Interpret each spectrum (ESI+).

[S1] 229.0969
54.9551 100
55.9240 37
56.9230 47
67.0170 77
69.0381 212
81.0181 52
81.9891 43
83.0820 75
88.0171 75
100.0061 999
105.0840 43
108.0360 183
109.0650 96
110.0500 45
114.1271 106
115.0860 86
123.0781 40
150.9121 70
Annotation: Best ion formula, uncertain: C13H13N2O2+. Estimated probability 0.66. tR 10.7 min.
Peak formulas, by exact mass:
67.0170: C4H3O+
109.0650: C7H9O+

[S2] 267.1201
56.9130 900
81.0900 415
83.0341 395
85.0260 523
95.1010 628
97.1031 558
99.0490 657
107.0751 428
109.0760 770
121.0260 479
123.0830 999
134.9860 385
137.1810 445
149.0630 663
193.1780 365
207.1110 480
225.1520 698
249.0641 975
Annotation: Not annotated. tR 10.7 min.

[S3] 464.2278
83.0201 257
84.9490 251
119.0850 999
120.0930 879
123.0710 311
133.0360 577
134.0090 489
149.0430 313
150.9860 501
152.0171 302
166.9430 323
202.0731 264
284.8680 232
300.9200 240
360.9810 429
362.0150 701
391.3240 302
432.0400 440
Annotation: Unassigned. tR 10.7 min.

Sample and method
Species: Homo sapiens
Mass spectrometer: Orbitrap Eclipse
Study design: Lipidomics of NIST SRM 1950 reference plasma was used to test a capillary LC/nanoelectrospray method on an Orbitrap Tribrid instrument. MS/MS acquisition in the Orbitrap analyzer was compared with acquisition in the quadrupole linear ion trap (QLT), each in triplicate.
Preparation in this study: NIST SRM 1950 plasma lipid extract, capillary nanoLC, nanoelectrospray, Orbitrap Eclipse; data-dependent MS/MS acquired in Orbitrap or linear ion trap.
Method: MS/MS in quadrupole linear ion trap
Material: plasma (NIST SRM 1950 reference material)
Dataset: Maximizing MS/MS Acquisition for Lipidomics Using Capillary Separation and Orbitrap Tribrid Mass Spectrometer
